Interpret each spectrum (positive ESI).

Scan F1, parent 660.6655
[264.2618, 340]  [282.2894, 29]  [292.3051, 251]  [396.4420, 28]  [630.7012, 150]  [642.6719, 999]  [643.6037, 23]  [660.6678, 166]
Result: Best ion formula, uncertain: C44H86NO2+. Much of the strong signal is not assigned to this ion. Observed at 26.1 min.

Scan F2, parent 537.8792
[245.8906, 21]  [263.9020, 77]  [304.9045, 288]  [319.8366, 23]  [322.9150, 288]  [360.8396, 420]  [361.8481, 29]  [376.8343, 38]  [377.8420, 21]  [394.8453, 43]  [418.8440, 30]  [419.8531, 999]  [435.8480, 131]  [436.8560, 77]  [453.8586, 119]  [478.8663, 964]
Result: Reads as inorganic or metal-containing ion. Confidence 0.80. Observed at 26.1 min.

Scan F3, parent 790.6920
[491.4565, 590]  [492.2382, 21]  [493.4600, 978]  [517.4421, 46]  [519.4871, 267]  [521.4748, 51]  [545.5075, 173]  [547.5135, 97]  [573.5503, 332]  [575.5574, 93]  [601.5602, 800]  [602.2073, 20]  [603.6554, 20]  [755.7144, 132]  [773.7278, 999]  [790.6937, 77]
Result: Best ion formula, uncertain: C49H92NO6+. This scan alone may not settle the call. Observed at 26.2 min.

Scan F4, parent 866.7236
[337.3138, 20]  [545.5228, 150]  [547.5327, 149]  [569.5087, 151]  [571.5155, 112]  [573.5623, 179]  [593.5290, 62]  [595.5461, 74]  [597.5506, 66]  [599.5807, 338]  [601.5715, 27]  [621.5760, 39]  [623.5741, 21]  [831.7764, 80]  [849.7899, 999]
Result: Best ion formula, uncertain: C55H96NO6+. Much of the strong signal is not assigned to this ion. Observed at 26.2 min.

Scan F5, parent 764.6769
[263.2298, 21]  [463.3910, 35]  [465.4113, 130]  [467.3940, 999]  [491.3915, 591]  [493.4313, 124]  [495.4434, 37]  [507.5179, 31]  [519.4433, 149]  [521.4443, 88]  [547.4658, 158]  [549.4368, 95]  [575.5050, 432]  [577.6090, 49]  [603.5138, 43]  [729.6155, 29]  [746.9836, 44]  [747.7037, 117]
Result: Ion formula C47H90NO6+; adduct and structure open. Observed at 26.2 min.

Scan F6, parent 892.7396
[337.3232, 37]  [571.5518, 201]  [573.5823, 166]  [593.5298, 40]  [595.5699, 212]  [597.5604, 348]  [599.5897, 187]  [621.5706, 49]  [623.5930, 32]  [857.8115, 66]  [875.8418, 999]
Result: Best ion formula, uncertain: C57H98NO6+. Observed at 26.2 min.

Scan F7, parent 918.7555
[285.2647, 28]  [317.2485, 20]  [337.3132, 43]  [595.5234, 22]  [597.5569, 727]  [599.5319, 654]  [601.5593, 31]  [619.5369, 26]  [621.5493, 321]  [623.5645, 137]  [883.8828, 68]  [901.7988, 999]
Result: Best ion formula, uncertain: C59H100NO6+. This scan alone may not settle the call. Observed at 26.3 min.

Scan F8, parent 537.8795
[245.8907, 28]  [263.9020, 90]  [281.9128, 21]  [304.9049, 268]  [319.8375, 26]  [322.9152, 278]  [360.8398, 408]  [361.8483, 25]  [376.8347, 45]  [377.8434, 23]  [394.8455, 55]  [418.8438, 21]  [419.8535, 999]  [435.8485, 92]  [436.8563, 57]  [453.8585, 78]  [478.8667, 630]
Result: Reads as inorganic or metal-containing ion. Confidence 0.80. Observed at 26.3 min.

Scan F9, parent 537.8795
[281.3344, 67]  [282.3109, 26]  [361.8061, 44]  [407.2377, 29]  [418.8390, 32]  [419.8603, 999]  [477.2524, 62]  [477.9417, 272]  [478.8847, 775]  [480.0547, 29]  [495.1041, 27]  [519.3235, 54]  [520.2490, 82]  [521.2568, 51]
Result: Reads as inorganic or metal-containing ion. This scan alone may not settle the call. Confidence 0.78. Observed at 26.3 min.

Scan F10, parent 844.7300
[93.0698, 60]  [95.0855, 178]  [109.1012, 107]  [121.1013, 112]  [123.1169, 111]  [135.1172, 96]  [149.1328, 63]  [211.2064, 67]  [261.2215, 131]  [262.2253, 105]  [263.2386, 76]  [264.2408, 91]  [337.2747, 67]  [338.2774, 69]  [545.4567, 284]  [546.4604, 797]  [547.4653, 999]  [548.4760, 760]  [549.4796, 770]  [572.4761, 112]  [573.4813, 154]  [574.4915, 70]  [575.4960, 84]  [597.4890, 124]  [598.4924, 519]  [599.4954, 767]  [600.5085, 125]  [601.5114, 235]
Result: Ion formula C53H96NO6+; adduct and structure open. The selected precursor is its M+2 isotope peak. Observed at 26.4 min.

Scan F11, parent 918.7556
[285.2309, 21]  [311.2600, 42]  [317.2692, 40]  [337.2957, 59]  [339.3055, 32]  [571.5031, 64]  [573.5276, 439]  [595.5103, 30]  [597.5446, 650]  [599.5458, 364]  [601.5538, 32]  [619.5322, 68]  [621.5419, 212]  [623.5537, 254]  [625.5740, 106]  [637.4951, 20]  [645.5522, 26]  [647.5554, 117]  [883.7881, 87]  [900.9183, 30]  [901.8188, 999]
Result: Best ion formula, uncertain: C59H100NO6+. Observed at 26.5 min.

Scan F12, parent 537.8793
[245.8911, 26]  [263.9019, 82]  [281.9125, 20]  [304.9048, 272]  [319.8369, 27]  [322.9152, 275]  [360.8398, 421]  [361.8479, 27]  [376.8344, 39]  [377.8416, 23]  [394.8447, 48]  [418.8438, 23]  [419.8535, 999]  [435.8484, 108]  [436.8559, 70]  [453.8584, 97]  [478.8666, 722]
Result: Reads as inorganic or metal-containing ion. Confidence 0.80. Observed at 26.5 min.

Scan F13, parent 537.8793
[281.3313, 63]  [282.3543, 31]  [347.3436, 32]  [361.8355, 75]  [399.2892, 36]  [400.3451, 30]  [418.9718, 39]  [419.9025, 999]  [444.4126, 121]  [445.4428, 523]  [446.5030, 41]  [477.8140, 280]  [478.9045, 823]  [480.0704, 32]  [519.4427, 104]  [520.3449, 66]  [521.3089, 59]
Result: Reads as inorganic or metal-containing ion. Confidence 0.80. Observed at 26.5 min.

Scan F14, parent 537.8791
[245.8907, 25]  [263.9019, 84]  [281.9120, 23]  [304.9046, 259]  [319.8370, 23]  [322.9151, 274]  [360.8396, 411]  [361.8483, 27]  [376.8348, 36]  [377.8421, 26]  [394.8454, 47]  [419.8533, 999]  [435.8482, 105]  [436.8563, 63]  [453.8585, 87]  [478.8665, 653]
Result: Reads as inorganic or metal-containing ion. Confidence 0.80. Observed at 26.6 min.

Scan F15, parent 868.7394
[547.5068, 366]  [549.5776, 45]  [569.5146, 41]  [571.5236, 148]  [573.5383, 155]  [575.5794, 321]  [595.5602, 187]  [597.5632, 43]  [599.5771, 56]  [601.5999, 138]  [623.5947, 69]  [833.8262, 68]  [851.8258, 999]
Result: Best ion formula, uncertain: C55H98NO6+. Observed at 26.7 min.

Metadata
Sample origin: Homo sapiens
Acquired on: LTQ Velos ETD
Run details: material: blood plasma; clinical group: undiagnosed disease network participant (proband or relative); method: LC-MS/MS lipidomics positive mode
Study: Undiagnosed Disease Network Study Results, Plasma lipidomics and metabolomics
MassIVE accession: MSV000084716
